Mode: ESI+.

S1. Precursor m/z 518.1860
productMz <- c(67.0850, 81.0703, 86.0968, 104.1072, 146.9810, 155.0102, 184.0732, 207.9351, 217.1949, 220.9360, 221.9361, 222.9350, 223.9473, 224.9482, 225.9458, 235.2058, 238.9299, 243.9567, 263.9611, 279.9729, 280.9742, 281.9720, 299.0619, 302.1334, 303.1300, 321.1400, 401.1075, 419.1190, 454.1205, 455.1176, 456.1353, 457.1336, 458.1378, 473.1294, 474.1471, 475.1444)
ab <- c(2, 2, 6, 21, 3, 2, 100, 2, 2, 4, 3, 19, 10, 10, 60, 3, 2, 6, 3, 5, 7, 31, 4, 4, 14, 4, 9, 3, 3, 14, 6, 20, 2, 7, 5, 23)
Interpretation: Low-mass fragments fit 104.1072 C5H14NO+, 86.0968 C5H12N+. No formula scored well. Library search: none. Retention time: 18.0 min.

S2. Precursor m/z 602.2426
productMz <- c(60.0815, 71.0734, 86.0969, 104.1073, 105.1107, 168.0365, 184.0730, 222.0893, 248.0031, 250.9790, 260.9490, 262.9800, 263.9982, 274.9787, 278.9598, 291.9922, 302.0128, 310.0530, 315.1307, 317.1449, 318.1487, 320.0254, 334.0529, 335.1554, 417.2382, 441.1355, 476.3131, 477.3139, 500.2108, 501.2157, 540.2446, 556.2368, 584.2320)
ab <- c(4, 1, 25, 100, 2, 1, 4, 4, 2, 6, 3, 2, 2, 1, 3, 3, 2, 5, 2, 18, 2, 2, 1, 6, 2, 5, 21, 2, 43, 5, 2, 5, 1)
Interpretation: Low-mass fragments fit 104.1073 C5H14NO+, 86.0969 C5H12N+. No formula scored well. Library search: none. Retention time: 18.1 min.

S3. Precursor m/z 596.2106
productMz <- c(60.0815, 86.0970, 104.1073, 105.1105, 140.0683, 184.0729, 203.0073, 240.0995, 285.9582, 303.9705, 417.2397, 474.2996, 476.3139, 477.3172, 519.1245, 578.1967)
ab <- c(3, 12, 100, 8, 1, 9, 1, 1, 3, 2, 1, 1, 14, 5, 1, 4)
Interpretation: Ranked ion formulas (unconfirmed): C24H39NO14P+ (59% of fragment height); C29H35NNaO11+ (62% of fragment height). Under C24H39NO14P+: assigned ions: 184.0729 C5H15NO4P+, 104.1073 C5H14NO+, 86.0970 C5H12N+. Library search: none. Retention time: 18.2 min.

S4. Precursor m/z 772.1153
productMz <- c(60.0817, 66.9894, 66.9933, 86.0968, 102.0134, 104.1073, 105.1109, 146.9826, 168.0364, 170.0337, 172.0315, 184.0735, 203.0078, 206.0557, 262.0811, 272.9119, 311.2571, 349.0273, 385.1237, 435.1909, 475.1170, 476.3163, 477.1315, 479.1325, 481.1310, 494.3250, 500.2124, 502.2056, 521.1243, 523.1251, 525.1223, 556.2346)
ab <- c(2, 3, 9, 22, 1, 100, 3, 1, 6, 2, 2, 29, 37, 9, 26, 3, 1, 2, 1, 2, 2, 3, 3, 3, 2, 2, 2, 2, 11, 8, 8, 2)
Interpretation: Low-mass fragments fit 104.1073 C5H14NO+, 86.0968 C5H12N+. No formula scored well. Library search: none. Retention time: 18.3 min.

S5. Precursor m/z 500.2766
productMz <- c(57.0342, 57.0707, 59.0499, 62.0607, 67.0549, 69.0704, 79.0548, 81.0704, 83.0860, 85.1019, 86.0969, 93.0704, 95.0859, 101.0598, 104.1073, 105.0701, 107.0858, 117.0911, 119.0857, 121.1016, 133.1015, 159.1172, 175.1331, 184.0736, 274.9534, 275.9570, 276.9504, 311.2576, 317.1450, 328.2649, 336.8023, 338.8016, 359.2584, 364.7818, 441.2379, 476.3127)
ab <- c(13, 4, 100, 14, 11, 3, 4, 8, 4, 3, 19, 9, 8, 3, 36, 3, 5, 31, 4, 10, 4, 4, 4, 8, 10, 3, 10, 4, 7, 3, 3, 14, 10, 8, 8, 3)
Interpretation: Low-mass fragments fit 121.1016 C9H13+, 117.0911 C6H13O2+, 104.1073 C5H14NO+, 95.0859 C7H11+, 93.0704 C7H9+, 86.0969 C5H12N+, 81.0704 C6H9+, 67.0549 C5H7+, 62.0607 C2H8NO+. No formula scored well. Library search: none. Retention time: 18.7 min.

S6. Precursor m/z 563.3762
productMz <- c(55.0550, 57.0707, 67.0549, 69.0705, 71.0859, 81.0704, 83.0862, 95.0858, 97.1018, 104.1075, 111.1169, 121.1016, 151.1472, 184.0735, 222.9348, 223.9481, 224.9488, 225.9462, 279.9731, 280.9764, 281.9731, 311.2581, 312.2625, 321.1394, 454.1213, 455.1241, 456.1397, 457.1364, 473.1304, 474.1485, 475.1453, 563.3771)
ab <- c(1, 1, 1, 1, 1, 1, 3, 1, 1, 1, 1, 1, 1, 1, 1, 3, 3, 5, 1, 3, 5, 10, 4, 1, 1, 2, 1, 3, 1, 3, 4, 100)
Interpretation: Composition C27H56NaO10+; not identified further. Another ion of the same compound would help confirm this. Retention time: 18.9 min.

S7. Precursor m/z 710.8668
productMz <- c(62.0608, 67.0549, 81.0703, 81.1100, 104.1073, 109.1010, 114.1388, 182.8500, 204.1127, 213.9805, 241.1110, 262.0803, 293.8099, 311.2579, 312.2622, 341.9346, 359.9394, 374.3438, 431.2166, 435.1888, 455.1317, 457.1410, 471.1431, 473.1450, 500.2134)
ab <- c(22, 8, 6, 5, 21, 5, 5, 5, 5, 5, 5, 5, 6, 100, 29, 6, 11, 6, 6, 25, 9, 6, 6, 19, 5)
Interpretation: Low-mass fragments fit 109.1010 C8H13+, 104.1073 C5H14NO+, 81.0703 C6H9+, 67.0549 C5H7+. No formula scored well. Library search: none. Retention time: 19.0 min.

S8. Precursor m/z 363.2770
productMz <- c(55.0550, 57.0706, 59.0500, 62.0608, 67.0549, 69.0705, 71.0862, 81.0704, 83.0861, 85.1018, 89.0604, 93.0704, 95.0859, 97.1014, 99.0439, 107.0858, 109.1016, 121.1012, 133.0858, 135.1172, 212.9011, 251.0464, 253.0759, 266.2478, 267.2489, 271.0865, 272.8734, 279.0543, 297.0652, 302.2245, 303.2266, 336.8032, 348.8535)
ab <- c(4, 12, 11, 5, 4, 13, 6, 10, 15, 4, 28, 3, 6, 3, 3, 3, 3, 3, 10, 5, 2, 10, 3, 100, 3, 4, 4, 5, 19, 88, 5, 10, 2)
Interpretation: Low-mass fragments fit 95.0859 C7H11+, 89.0604 C4H9O2+, 83.0861 C6H11+, 81.0704 C6H9+, 71.0862 C5H11+, 69.0705 C5H9+, 62.0608 C2H8NO+, 57.0706 C4H9+. No formula scored well. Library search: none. Retention time: 19.1 min.

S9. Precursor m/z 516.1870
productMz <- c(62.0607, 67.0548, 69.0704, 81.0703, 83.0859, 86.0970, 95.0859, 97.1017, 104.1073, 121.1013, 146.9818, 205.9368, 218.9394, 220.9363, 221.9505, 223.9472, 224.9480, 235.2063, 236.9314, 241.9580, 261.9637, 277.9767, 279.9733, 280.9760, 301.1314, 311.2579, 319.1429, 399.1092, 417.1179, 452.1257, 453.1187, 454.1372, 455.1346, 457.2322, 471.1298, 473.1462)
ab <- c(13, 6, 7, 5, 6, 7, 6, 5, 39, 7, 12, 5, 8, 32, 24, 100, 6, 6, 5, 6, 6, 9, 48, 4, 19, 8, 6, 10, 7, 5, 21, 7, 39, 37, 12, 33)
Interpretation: Probably not a sample metabolite as such: calcium adduct ion, CaC17H37N4O9Cl+. Estimated probability 0.52. Retention time: 19.3 min.

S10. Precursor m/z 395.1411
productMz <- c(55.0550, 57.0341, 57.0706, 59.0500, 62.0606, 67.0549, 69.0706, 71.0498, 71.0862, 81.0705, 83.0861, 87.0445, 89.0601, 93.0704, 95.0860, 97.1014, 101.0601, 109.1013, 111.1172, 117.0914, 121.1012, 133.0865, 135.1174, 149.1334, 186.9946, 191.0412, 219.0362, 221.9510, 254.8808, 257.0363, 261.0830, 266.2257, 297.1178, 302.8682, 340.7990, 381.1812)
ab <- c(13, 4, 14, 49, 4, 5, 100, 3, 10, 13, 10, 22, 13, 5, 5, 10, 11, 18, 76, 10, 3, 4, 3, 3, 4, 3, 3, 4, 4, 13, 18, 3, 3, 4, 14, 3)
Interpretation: Low-mass fragments fit 117.0914 C6H13O2+, 111.1172 C8H15+, 109.1013 C8H13+, 101.0601 C5H9O2+, 97.1014 C7H13+, 89.0601 C4H9O2+, 87.0445 C4H7O2+, 83.0861 C6H11+, 81.0705 C6H9+, 71.0862 C5H11+, 69.0706 C5H9+, 57.0706 C4H9+. No formula scored well. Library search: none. Retention time: 19.3 min.

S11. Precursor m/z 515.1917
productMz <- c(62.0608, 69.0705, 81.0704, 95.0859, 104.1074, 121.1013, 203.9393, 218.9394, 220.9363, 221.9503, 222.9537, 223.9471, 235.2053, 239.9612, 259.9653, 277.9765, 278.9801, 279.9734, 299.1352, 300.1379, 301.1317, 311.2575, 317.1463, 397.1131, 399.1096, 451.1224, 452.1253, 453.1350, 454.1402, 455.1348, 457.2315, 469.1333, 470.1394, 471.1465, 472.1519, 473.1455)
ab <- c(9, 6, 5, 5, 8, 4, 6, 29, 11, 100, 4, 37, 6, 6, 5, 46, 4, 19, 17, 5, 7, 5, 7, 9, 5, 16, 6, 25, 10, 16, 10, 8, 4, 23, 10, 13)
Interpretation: Losses from the precursor: C3H6 to 473.1455. Low-mass fragments fit 104.1074 C5H14NO+, 95.0859 C7H11+, 81.0704 C6H9+, 69.0705 C5H9+, 62.0608 C2H8NO+. No formula scored well. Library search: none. Retention time: 19.4 min.

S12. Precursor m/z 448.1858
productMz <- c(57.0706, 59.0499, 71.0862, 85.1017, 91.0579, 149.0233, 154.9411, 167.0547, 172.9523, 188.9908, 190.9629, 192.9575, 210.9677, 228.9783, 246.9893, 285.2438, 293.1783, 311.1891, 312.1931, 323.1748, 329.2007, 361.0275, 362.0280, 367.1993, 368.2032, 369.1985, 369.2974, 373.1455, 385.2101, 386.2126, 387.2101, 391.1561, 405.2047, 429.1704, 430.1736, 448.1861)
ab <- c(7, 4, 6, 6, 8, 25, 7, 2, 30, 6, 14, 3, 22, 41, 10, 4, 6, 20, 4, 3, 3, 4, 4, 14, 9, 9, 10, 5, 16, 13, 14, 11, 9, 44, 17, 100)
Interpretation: Low-mass fragments fit 149.0233 C8H5O3+, 85.1017 C6H13+, 71.0862 C5H11+, 57.0706 C4H9+. No formula scored well. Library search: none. Retention time: 19.4 min.

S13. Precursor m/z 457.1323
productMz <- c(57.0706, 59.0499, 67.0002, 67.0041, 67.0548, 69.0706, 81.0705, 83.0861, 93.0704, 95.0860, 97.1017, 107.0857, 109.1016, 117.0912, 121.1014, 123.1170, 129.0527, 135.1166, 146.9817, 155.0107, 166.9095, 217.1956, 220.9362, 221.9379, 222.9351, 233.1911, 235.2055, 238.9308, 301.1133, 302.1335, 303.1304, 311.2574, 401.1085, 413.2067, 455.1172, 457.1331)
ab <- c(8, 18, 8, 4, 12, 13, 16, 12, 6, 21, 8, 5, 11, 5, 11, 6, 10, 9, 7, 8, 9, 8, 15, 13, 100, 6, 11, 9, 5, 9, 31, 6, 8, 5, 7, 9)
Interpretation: Low-mass fragments fit 135.1166 C10H15+, 123.1170 C9H15+, 121.1014 C9H13+, 117.0912 C6H13O2+, 109.1016 C8H13+, 107.0857 C8H11+, 97.1017 C7H13+, 95.0860 C7H11+, 93.0704 C7H9+, 83.0861 C6H11+, 81.0705 C6H9+, 69.0706 C5H9+, 67.0548 C5H7+, 57.0706 C4H9+. No formula scored well. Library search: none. Retention time: 19.4 min.

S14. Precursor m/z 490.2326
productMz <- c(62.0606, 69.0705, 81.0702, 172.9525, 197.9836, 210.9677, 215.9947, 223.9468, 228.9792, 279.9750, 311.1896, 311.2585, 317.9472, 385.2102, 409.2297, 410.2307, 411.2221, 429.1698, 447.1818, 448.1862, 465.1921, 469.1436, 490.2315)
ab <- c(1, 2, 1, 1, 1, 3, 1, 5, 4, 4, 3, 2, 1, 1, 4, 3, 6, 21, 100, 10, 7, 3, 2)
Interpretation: Best ion formula, uncertain: C21H42KNO7P+. Another ion of the same compound would help confirm this. Retention time: 19.5 min.

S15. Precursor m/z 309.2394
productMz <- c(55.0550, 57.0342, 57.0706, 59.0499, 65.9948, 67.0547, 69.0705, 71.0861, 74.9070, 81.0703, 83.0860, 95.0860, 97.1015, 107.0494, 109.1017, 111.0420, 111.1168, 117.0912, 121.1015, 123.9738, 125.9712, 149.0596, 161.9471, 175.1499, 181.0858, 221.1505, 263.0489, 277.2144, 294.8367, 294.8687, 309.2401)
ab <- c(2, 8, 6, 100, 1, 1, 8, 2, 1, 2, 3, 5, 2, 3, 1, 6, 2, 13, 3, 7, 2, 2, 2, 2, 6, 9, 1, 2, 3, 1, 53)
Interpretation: Low-mass fragments fit 117.0912 C6H13O2+, 69.0705 C5H9+, 57.0706 C4H9+, 57.0342 C3H5O+. No formula scored well. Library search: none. Retention time: 19.6 min.

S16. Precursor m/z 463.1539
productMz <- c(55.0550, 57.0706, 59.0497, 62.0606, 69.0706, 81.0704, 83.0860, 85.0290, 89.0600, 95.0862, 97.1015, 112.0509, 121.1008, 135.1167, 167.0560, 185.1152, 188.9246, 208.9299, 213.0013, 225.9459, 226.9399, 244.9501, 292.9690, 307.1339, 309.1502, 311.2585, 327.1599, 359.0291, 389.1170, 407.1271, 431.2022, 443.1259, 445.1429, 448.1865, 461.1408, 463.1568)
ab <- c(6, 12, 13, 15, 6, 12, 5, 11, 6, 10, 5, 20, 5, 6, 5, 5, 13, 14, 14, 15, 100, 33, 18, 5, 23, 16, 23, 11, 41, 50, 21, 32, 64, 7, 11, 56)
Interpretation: Low-mass fragments fit 135.1167 C10H15+, 112.0509 C4H6N3O+, 97.1015 C7H13+, 95.0862 C7H11+, 89.0600 C4H9O2+, 85.0290 C4H5O2+, 83.0860 C6H11+, 81.0704 C6H9+, 69.0706 C5H9+, 62.0606 C2H8NO+, 59.0497 C3H7O+, 57.0706 C4H9+. No formula scored well. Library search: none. Retention time: 19.9 min.

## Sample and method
Sample origin: Bathymodiolus puteoserpentis
Acquired on: Q Exactive
Study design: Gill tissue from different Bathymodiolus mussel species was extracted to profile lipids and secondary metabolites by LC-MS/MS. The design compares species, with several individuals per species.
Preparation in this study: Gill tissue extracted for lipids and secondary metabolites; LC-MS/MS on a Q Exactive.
Material: gill tissue
Study: Bathymodiolus comp
Repository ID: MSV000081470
